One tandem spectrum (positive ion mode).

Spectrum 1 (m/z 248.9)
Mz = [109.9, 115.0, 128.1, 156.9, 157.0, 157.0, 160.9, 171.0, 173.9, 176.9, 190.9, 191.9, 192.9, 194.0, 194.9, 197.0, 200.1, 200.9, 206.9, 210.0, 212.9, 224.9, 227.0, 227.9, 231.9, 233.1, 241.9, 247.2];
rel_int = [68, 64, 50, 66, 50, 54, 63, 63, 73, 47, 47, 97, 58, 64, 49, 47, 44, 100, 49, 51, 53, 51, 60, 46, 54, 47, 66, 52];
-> Likely inorganic or metal-containing ion. Confidence 0.65. It comes off at 1052 s.

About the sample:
MS platform: maXis
This injection: run type: medium control; material: plant feed; dose: 2 mg per 100 uL
Data set: Autism MIA mouse model 20140808
Repository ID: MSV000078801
